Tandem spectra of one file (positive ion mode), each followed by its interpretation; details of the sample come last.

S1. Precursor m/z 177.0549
105.039 = 6
121.027 = 15
121.064 = 6 [C8H9O+ loss of C2O2]
131.079 = 6
136.930 = 7
142.998 = 5
148.987 = 8
149.024 = 100 [C8H5O3+ loss of C2H4]
149.057 = 5
150.025 = 12
157.053 = 7
158.024 = 7
161.101 = 5
167.040 = 7
170.949 = 5
177.055 = 34 [precursor]
Result: Tentatively Monoethyl phthalate, CCOC(=O)c1ccccc1C(=O)O (C10H10O4, [M+H-H2O]+). Likely class: Benzene and substituted derivatives. A better scan would help confirm this. Eluted at 271 s.
Chance of each structure for C10H10O4 [M+H-H2O]+: Monoethyl phthalate, CCOC(=O)c1ccccc1C(=O)O (56%) | something else (44%)

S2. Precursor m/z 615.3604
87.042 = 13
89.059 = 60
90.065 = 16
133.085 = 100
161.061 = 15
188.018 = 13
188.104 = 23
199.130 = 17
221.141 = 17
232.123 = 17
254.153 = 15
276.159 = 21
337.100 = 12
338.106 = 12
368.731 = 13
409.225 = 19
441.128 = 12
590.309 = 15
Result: Low-mass fragments fit 89.059 C4H9O2+. Possible markers: 89.059 (polyethylene glycol unit). Eluted at 209 s.

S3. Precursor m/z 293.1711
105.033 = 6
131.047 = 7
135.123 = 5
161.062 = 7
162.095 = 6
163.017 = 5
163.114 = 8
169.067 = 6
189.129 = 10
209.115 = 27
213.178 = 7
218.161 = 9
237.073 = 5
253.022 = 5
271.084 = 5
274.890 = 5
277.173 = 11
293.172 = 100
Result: Best ion formula, uncertain: C15H26NaO4+. A better scan would help confirm this. Eluted at 222 s.

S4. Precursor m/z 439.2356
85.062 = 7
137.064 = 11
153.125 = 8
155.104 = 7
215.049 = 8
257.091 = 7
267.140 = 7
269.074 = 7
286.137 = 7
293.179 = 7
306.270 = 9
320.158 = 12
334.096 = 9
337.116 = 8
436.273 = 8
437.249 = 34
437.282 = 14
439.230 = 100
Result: Not annotated. Eluted at 271 s.

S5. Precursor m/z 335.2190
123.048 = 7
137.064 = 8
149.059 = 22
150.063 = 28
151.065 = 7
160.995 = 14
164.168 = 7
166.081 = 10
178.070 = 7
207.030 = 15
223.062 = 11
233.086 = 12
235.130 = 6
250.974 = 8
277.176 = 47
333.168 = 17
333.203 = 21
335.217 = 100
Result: Best ion formula, uncertain: C18H32NaO4+. Eluted at 226 s.

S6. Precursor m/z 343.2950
77.040 = 3
105.034 = 26 [C7H5O+]
117.069 = 3
125.099 = 3
133.100 = 3
149.099 = 4
163.045 = 3
163.076 = 100 [C10H11O2+ loss of C9H28N2O]
164.080 = 10
215.028 = 3
235.145 = 3
240.231 = 50 [C15H30NO+ loss of C4H9NO2]
241.005 = 3
241.239 = 5
243.026 = 3
269.039 = 3
328.115 = 3
341.272 = 3
Result: Best ion formula, uncertain: C19H39N2O3+. A better scan would help confirm this. Eluted at 271 s.

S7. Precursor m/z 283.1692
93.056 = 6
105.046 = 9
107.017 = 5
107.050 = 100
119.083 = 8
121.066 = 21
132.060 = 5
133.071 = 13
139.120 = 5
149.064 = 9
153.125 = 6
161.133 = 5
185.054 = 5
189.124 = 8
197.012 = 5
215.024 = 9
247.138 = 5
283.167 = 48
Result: Composition C19H23O2+; not identified further. Eluted at 213 s.

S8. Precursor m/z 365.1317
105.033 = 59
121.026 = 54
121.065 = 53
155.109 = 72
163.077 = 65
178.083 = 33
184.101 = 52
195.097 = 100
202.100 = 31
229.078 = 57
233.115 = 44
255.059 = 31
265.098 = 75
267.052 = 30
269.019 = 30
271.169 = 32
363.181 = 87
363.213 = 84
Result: Low-mass fragments fit 121.065 C8H9O+. Eluted at 206 s.

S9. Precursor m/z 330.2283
75.049 = 5
105.035 = 8
125.060 = 7 [C7H9O2+]
130.126 = 10
135.116 = 6 [C10H15+ loss of C7H17NO5]
149.059 = 100 [C9H9O2+ loss of C8H23NO3]
149.173 = 4
150.068 = 5
165.073 = 4
179.004 = 4
191.106 = 8
209.120 = 26
210.122 = 5
255.099 = 4
295.129 = 4
295.192 = 32
296.191 = 10
315.122 = 5
Result: Best ion formula, uncertain: C17H32NO5+. A better scan would help confirm this. Eluted at 222 s.

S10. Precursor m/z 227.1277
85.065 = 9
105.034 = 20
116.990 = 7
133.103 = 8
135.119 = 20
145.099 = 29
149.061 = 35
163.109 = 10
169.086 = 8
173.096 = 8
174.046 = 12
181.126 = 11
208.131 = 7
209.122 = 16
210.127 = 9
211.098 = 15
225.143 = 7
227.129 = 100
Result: Precursor loses 3 H2O to 173.096. Low-mass fragments fit 169.086 C9H13O3+, 85.065 C5H9O+. Eluted at 212 s.

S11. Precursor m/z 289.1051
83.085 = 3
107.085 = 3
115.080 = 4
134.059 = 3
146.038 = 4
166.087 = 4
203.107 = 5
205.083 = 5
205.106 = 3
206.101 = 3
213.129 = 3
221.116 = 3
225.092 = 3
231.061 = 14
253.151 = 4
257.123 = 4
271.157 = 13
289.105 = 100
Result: Best ion formula, uncertain: C14H18NaO5+. A better scan would help confirm this. Eluted at 206 s.

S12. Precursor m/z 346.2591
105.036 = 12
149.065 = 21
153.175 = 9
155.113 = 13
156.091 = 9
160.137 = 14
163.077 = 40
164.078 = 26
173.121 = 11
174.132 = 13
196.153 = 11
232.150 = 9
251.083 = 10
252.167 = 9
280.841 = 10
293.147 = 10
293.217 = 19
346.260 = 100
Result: Best ion formula, uncertain: C18H36NO5+. A better scan would help confirm this. Much of the strong signal is not assigned to this ion. Eluted at 207 s.

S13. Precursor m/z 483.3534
81.071 = 9
95.048 = 10 [C6H7O+]
115.071 = 10
117.092 = 100 [C6H13O2+]
147.118 = 10
159.140 = 9
175.135 = 18
219.108 = 12
233.178 = 29
235.129 = 9
245.138 = 10 [C12H21O5+]
266.093 = 9
275.080 = 10
309.221 = 9
381.179 = 10
409.192 = 14
481.250 = 19
483.350 = 20 [precursor]
Result: [M+H]+ of C24H50O9, probably PPG (8), CC(O)COC(C)COC(C)COC(C)COC(C)COC(C)COC(C)COC(C)CO. Likely class: Organooxygen compounds. Eluted at 257 s.
Chance of each structure for C24H50O9 [M+H]+: PPG (8), CC(O)COC(C)COC(C)COC(C)COC(C)COC(C)COC(C)COC(C)CO (76%) | something else (24%)

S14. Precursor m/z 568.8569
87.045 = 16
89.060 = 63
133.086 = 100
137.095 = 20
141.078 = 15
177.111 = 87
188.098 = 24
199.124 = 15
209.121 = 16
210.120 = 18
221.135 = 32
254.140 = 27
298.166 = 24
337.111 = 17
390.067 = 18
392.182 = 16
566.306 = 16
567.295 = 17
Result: Low-mass fragments fit 133.086 C6H13O3+, 89.060 C4H9O2+, 87.045 C4H7O2+. Possible markers: 133.086 (polyethylene glycol unit), 89.060 (polyethylene glycol unit). Eluted at 205 s.

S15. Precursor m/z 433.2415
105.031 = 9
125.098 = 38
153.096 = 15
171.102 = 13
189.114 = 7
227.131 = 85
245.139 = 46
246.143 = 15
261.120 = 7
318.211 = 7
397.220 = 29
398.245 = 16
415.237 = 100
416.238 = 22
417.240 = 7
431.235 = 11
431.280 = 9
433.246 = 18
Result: Composition C21H37O9+; not identified further. A better scan would help confirm this. Eluted at 253 s.

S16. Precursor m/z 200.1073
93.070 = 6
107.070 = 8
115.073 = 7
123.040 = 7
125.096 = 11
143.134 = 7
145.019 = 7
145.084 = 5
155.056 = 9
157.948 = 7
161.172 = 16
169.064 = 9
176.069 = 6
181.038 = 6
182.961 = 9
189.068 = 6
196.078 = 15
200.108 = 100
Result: Best ion formula, uncertain: C13H14NO+. A better scan would help confirm this. Eluted at 266 s.

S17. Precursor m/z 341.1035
95.081 = 9
105.033 = 38 [C7H5O+]
105.068 = 7
109.068 = 6
115.041 = 6
149.060 = 22 [C9H9O2+ loss of C10H8O4]
163.048 = 8
163.076 = 100 [C10H11O2+ loss of C9H6O4]
182.088 = 7
189.112 = 6
191.102 = 9
209.028 = 12
231.001 = 6
240.039 = 8
267.047 = 7
274.116 = 8
296.233 = 6
339.117 = 22
Result: Best ion formula, uncertain: C19H17O6+. A better scan would help confirm this. Eluted at 267 s.

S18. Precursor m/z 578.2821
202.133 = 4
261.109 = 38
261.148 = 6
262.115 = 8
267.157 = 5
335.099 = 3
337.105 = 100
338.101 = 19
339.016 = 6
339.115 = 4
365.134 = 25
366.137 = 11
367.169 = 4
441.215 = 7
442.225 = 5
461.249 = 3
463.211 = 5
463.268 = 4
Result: Best ion formula, uncertain: C26H44NO13+. Another ion of the same compound would help confirm this. Much of the strong signal is not assigned to this ion. Eluted at 264 s.

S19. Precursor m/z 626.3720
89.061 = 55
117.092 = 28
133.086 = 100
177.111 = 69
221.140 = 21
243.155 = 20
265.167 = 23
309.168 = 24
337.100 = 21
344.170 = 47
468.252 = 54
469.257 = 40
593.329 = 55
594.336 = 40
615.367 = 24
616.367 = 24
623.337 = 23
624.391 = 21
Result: Low-mass fragments fit 133.086 C6H13O3+, 117.092 C6H13O2+. Possible markers: 133.086 (polyethylene glycol unit). Eluted at 210 s.

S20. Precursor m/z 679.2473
107.051 = 4
157.103 = 4
161.096 = 3
261.103 = 3
301.090 = 7 [C17H17O3S+]
337.032 = 4
337.105 = 47
338.107 = 4
356.729 = 4
361.206 = 3
365.069 = 4
365.136 = 100
365.200 = 4
366.138 = 19
367.136 = 5 [C22H23O3S+]
369.229 = 3
409.084 = 4
662.312 = 3
Result: Best ion formula, uncertain: C35H35N8O5S+. A better scan would help confirm this. Eluted at 251 s.
Chance of each structure for C35H34N8O5S [M+H]+: [C-]#[N+]C(=Cc1cc2c(s1)-c1ccc(N(C)CCOC(=O)NCc3ccc(COc4nc(N)nc5nc[nH]c45)cc3)cc1C2(C)C)C(=O)OC (13%) | COC(=O)C(C#N)=Cc1cc2c(s1)-c1ccc(N(C)CCOC(=O)NCc3ccc(COc4nc(N)nc5nc[nH]c45)cc3)cc1C2(C)C (6%) | something else (81%)

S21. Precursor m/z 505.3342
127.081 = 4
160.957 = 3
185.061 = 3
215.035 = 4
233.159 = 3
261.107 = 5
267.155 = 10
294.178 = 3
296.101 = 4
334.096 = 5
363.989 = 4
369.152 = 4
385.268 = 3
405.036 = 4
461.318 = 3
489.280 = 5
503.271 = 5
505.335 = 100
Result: Best ion formula, uncertain: C24H50NaO9+. Another ion of the same compound would help confirm this. Eluted at 254 s.

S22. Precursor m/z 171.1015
79.056 = 5
81.072 = 6
83.048 = 6 [C5H7O+ loss of C4H8O2]
85.064 = 12 [C5H9O+ loss of C4H6O2]
93.069 = 4 [C7H9+ loss of C2H6O3]
94.070 = 3
97.103 = 4
99.043 = 28 [C5H7O2+ loss of C4H8O]
101.022 = 24
105.048 = 3
107.085 = 28 [C8H11+ loss of CH2O2 + H2O]
111.043 = 27
115.038 = 6 [C5H7O3+ loss of C4H8]
119.034 = 4
125.097 = 20 [C8H13O+ loss of CH2O2]
135.081 = 8 [C9H11O+ loss of 2 H2O]
153.090 = 6 [C9H13O2+ loss of H2O]
171.101 = 100 [precursor]
Result: Likely formula C9H14O3 ([M+H]+, ion C9H15O3+). A better scan would help confirm this. Eluted at 236 s.
Chance of each structure for C9H14O3 [M+H]+: 4-methoxy-2-propyl-2,3-dihydropyran-6-one, CCCC1CC(OC)=CC(=O)O1 (10%) | something else (90%)

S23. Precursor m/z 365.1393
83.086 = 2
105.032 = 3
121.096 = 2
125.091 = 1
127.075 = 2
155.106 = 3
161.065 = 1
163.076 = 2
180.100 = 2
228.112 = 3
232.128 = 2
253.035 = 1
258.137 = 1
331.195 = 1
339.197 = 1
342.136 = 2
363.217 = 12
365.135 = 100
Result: Low-mass fragments fit 127.075 C7H11O2+, 121.096 C4H13N2O2+, 83.086 C6H11+. Eluted at 254 s.

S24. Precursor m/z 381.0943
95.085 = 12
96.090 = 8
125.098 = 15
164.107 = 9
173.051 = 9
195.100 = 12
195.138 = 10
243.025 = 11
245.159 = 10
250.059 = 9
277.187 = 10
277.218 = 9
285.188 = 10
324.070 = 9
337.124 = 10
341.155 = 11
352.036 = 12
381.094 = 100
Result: Best ion formula, uncertain: C19H18NaO7+. A better scan would help confirm this. Eluted at 262 s.

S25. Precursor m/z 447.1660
89.060 = 12 [C4H9O2+]
105.033 = 5 [C7H5O+]
133.063 = 2
149.024 = 33
149.060 = 100 [C9H9O2+]
150.063 = 8
163.046 = 2
171.104 = 3
193.087 = 19 [C11H13O3+]
194.094 = 3
203.131 = 2
227.130 = 3
237.076 = 11 [C12H13O5+]
241.147 = 5
327.138 = 3
341.107 = 5
410.105 = 3
429.240 = 6
Result: Best ion formula, uncertain: C23H27O9+. A better scan would help confirm this. Eluted at 266 s.
Chance of each structure for C23H26O9 [M+H]+: O=C(OCCOCCOCCOCCOC(=O)c1ccccc1C(=O)O)c1ccccc1 (in silico) (9%) | O=C(OCCOCCOC(=O)c1ccccc1C(=O)OCCOCCO)c1ccccc1 (in silico) (5%) | something else (86%)

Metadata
Source: Homo sapiens
Mass spectrometer: maXis
Preparation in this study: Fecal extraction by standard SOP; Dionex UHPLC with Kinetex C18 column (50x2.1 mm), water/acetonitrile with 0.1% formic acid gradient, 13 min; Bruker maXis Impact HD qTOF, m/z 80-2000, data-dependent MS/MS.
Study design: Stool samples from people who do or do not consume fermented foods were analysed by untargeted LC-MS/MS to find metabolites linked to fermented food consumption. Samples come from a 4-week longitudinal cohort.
Material: feces
Title: Danone fermentation study
Tags: fecal, fermentation, fermented foods
